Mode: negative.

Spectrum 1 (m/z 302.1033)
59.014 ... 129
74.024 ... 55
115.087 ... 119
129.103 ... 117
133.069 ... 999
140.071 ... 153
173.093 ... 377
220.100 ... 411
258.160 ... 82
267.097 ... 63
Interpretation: By mass alone: 173.093 C7H13N2O3-, 140.071 C7H10NO2-, 129.103 C6H13N2O-, 115.087 C5H11N2O-, 74.024 C2H4NO2-, 59.014 C2H3O2-. The spectrum may be mixed. It comes off at 137 s. Energy setting: 30.

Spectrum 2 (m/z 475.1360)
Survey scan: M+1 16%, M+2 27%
112.001 ... 184
164.071 ... 171
165.055 ... 288 C9H9O3-
169.050 ... 204 C8H9O4-
195.065 ... 999 C10H11O4-
258.037 ... 352 C10H10O8-•
331.115 ... 124
391.138 ... 235 C20H23O8- (loss of CH5ClO2)
439.159 ... 294 C21H27O10- (loss of HCl)
444.243 ... 148
Interpretation: Ion formula probably C21H28ClO10-. This ion alone may not settle the call. Confidence 0.74. It comes off at 145 s. Energy setting: 30.

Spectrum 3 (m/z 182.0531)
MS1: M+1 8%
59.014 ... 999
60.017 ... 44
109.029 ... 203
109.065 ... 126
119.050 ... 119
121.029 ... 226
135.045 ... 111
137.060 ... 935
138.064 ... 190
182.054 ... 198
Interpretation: Likely formula C9H10O4 ([M-H]-, ion C9H9O4-). What was isolated is the M+1 isotope of that ion. Confidence 0.86. It comes off at 149 s. Energy setting: 30.

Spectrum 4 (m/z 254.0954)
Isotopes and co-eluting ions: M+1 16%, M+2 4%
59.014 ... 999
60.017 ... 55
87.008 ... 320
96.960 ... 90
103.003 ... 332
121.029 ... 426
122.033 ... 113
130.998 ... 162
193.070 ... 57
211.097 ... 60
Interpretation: Composition C9H17O8-; not identified further. What was isolated is the M+1 isotope of that ion. Confidence 0.98. It comes off at 133 s. Energy setting: 30.

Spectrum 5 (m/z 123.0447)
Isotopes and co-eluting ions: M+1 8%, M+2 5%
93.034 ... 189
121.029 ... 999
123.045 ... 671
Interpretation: Likely formula C7H8O2 ([M-H]-, ion C7H7O2-). It comes off at 136 s. Energy setting: 30.

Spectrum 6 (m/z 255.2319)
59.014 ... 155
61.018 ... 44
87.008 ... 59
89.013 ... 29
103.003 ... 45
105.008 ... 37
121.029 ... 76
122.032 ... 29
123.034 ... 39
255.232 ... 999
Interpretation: Likely formula C16H32O2 ([M-H]-, ion C16H31O2-). The spectrum may be mixed. It comes off at 148 s. Energy setting: 30.

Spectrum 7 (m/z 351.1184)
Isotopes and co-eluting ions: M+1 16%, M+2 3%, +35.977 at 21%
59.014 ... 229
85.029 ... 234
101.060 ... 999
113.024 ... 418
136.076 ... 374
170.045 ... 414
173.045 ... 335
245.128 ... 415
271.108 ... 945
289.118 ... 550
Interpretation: Candidate ion formulas, none certain: C16H19N2O7- (score 0.89, explains 96%). Top candidate: [M-H]- of C16H20N2O7. If C16H19N2O7-: main product ions: 289.118 C15H17N2O4-, 271.108 C15H15N2O3-, 245.128 C14H17N2O2-, 173.045 C7H9O5-, 170.045 C7H8NO4-, 136.076 C8H10NO-, 113.024 C5H5O3-, 101.060 C5H9O2-, 85.029 C4H5O2-, 59.014 C2H3O2-. It comes off at 145 s. Energy setting: 30.

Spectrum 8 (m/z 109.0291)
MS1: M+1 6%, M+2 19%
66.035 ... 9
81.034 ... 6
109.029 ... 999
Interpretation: Likely formula C6H6O2 ([M-H]-, ion C6H5O2-). It comes off at 113 s. Energy setting: 30.

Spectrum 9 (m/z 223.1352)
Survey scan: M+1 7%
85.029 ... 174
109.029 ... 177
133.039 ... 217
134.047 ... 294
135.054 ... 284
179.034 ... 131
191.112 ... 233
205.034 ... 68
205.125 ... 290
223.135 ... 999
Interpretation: Mass differences fit H2O to 205.125. By mass alone: 109.029 C6H5O2-, 85.029 C4H5O2-. It comes off at 148 s. Energy setting: 30.

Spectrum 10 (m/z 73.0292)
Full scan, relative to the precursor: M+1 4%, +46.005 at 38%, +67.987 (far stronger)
43.019 ... 30 C2H3O- (loss of CH2O)
44.998 ... 332 CHO2- (loss of C2H4)
73.029 ... 999 precursor
Interpretation: Composition C3H5O2-; not identified further. A better scan would help confirm this. Confidence 0.98. It comes off at 113 s. Energy setting: 30.
Structure candidates, most likely first: propionate, CCC(=O)O as [M-H]-, p=31% | Hydroxyacetone, CC(=O)CO as [M-H]-, p=3% | Glycerol, OCC(O)CO as [M-H-H2O]-, p=3% | none of these, p=63%

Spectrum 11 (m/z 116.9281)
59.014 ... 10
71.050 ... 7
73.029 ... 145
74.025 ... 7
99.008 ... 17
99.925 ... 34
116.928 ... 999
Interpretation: No confident match or formula. It comes off at 143 s. Energy setting: 30.

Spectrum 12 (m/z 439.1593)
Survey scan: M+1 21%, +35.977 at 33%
150.032 ... 120 C8H6O3-•
165.055 ... 565 C9H9O3-
180.042 ... 122 C9H8O4-•
195.066 ... 999 C10H11O4-
196.069 ... 62
331.118 ... 136 C18H19O6-
391.139 ... 128 C20H23O8- (loss of CH4O2)
Interpretation: Tentatively COc1cc(C(O)C(CO)Oc2c(OC)cc(C(O)C(O)CO)cc2OC)ccc1O (C21H28O10, [M-H]-). Confidence 0.63. It comes off at 141 s. Energy setting: 30.
Structure candidates for C21H28O10 [M-H]-, most likely first: COc1cc(C(O)C(CO)Oc2c(OC)cc(C(O)C(O)CO)cc2OC)ccc1O, p=63% | none of these, p=37%

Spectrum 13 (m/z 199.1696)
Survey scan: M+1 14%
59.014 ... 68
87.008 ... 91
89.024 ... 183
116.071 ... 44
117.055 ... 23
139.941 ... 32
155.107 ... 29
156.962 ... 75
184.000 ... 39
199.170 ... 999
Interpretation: Likely formula C12H24O2 ([M-H]-, ion C12H23O2-). It comes off at 123 s. Energy setting: 30.

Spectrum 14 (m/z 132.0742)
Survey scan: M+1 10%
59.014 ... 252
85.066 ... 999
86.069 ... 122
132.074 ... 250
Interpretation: Composition C6H11O3-; not identified further. What was isolated is the M+1 isotope of that ion. Confidence 0.98. It comes off at 149 s. Energy setting: 30.

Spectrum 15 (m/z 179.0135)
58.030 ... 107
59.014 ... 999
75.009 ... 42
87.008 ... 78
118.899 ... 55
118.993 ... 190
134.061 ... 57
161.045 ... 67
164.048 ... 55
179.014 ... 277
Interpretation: By mass alone: 87.008 C3H3O3-, 59.014 C2H3O2-, 58.030 C2H4NO-. The spectrum may be mixed. It comes off at 134 s. Energy setting: 30.

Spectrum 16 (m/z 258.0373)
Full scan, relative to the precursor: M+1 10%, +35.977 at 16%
72.009 ... 189 C2H2NO2-
86.024 ... 519 C3H4NO2-
89.024 ... 210 C3H5O3-
91.055 ... 401 C7H7-
92.050 ... 325 C6H6N-
112.001 ... 210 C2H3NNaO3-
116.050 ... 364 C8H6N-
142.066 ... 128
171.092 ... 673
215.082 ... 999
Interpretation: Composition C11H9NNaO5-; not identified further. Likely class: Carboxylic acids and derivatives. This ion alone may not settle the call. Confidence 0.98. It comes off at 141 s. Energy setting: 30.

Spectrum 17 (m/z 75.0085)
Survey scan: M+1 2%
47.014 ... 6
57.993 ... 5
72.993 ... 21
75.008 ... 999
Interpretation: Likely formula C2H4O3 ([M-H]-, ion C2H3O3-). It comes off at 135 s. Energy setting: 30.

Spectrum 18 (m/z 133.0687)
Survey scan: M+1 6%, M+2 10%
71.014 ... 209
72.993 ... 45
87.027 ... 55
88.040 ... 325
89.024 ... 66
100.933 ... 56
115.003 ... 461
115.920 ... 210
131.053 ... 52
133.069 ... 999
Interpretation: Mass differences fit C2H6O to 87.027. It comes off at 134 s. Energy setting: 30.

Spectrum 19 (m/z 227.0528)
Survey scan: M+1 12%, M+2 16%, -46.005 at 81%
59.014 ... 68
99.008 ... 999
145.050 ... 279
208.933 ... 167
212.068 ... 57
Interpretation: By mass alone: 145.050 C6H9O4-, 99.008 C4H3O3-, 59.014 C2H3O2-. Candidate ion formulas, none certain: C8H10F3O4- (score 0.28, explains 53%). It comes off at 141 s. Energy setting: 30.

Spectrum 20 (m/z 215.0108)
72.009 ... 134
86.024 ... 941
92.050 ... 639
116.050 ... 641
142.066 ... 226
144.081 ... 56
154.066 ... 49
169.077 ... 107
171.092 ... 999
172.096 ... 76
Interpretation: Composition C9H8ClO4-; not identified further. This ion alone may not settle the call. Some main peaks are unassigned, so the spectrum may be mixed. The spectrum may be mixed. It comes off at 148 s. Energy setting: 30.

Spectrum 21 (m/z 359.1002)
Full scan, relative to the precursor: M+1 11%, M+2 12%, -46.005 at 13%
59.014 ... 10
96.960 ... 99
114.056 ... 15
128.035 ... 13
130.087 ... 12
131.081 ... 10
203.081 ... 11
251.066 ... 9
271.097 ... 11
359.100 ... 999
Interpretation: By mass alone: 130.087 C6H12NO2-, 128.035 C5H6NO3-, 114.056 C5H8NO2-, 59.014 C2H3O2-. It comes off at 146 s. Energy setting: 30.

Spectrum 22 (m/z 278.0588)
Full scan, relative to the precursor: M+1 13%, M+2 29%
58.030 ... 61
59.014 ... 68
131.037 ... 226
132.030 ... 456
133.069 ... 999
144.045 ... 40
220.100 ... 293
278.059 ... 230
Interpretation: By mass alone: 59.014 C2H3O2-, 58.030 C2H4NO-. It comes off at 136 s. Energy setting: 30.

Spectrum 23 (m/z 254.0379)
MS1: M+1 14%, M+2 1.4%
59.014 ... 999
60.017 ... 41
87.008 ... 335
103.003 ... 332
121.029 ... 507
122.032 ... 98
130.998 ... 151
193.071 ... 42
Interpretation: Tentatively Benzoyl meso-tartaric acid, O=C(OC(C(=O)O)C(O)C(=O)O)c1ccccc1 (C11H10O7, [M-H]-). Likely class: Benzene and substituted derivatives. What was isolated is the M+1 isotope of that ion. Confidence 0.61. It comes off at 134 s. Energy setting: 30.

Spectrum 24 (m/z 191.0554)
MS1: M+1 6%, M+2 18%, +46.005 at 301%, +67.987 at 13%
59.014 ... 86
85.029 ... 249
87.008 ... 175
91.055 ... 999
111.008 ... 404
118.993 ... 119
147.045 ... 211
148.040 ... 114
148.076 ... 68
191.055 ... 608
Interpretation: Composition C7H11O6-; not identified further. It comes off at 138 s. Energy setting: 30.

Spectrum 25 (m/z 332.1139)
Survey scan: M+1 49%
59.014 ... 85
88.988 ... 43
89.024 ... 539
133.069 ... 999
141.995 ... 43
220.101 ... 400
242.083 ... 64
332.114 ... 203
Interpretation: By mass alone: 89.024 C3H5O3-, 59.014 C2H3O2-. Possible markers: 89.024 (lactate). It comes off at 129 s. Energy setting: 30.

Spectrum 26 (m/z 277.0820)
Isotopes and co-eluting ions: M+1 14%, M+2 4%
58.030 ... 314 C2H4NO-
59.014 ... 162 C2H3O2-
84.045 ... 129 C4H6NO-
119.050 ... 110 C8H7O-
131.037 ... 999 C8H5NO-•
144.045 ... 180 C9H6NO-
155.061 ... 143 C10H7N2-
173.071 ... 130 C10H9N2O-
174.056 ... 104 C10H8NO2-
277.082 ... 202 precursor
Interpretation: Likely formula C13H14N2O5 ([M-H]-, ion C13H13N2O5-). Confidence 0.72. It comes off at 148 s. Energy setting: 30.

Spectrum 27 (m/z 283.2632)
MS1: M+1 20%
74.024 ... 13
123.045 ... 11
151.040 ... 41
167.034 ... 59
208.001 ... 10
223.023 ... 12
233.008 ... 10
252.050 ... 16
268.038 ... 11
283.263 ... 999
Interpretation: Ion formula probably C18H35O2-. It comes off at 146 s. Energy setting: 30.

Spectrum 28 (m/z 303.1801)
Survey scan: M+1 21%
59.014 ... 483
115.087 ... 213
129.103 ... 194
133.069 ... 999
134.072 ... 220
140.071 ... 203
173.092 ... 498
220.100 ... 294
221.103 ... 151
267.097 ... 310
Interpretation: Composition C15H27O6-; not identified further. A better scan would help confirm this. Some main peaks are unassigned, so the spectrum may be mixed. It comes off at 137 s. Energy setting: 30.

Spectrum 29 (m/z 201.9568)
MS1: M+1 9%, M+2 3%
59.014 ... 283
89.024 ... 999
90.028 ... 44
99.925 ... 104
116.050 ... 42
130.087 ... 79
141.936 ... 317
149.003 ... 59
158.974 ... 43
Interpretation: Mass differences fit C2H4O2 to 141.936. It comes off at 120 s. Energy setting: 30.

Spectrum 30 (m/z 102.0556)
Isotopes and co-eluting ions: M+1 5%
57.034 ... 152 C3H5O- (loss of CH3NO)
59.014 ... 930 C2H3O2- (loss of C2H5N)
73.029 ... 164 C3H5O2- (loss of CH3N)
84.045 ... 44 C4H6NO- (loss of H2O)
102.056 ... 999 precursor
Interpretation: Tentatively gamma-Aminobutyric acid, NCCCC(=O)O (C4H9NO2, [M-H]-). Confidence 0.58. It comes off at 146 s. Energy setting: 30.
Structure candidates for C4H9NO2 [M-H]-, most likely first: gamma-Aminobutyric acid, NCCCC(=O)O, p=58% | none of these, p=42%

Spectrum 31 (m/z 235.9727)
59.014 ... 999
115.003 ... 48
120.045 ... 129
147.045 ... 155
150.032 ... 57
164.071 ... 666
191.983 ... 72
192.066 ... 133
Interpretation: Reads as salt cluster ion (C4H8NO6PK-). Confidence 0.97. The spectrum may be mixed. It comes off at 132 s. Energy setting: 30.

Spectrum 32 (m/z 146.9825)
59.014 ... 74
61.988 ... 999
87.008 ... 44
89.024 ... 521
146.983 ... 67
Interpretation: Unknown. The spectrum may be mixed. It comes off at 117 s. Energy setting: 30.

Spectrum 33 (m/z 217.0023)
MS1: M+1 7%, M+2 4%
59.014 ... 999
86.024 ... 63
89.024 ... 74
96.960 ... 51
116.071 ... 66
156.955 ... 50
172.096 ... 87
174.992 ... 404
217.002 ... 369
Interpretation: Mass differences fit C2H2O to 174.992. By mass alone: 89.024 C3H5O3-, 86.024 C3H4NO2-, 59.014 C2H3O2-. Candidate ion formulas, none certain: C4H11O6P2- (score 0.20, explains 44%). It comes off at 128 s. Energy setting: 30.

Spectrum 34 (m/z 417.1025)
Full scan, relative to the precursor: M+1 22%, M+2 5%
89.024 ... 19 C3H5O3-
108.021 ... 44 C6H4O2-•
109.029 ... 79 C6H5O2-
151.040 ... 19 C8H7O3-
152.011 ... 425 C7H4O4-•
153.016 ... 34
163.039 ... 27 C9H7O3-
227.139 ... 26
241.071 ... 55 C11H13O6-
417.102 ... 999 precursor
Interpretation: [M-H]- of C17H22O12; a weak lead is O=C(O)c1cc(OC2OCC(O)C(O)C2OC2OCC(O)(CO)C2O)ccc1O or something close to it. Likely class: Organooxygen compounds. Confidence 0.52. It comes off at 138 s. Energy setting: 30.
Structure candidates for C17H22O12 [M-H]-, most likely first: O=C(O)c1cc(OC2OCC(O)C(O)C2OC2OCC(O)(CO)C2O)ccc1O, p=30% | none of these, p=70%

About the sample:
Sample origin: Medicago sativa (alfalfa silage)
MS platform: Thermo Orbitrap Exploris 120
Preparation in this study: Freeze-dried silage extracted with methanol:acetonitrile:water (2:2:1) with internal standards, sonicated. Kinetex C18 UPLC, Orbitrap Exploris 120, positive and negative ESI, data-dependent MS/MS.
Sample metadata: material: alfalfa silage; method: negative mode; treatment: Lactiplantibacillus plantarum BX62 inoculation; sample source: BX62 Silage; factor: BX62 inoculation
Data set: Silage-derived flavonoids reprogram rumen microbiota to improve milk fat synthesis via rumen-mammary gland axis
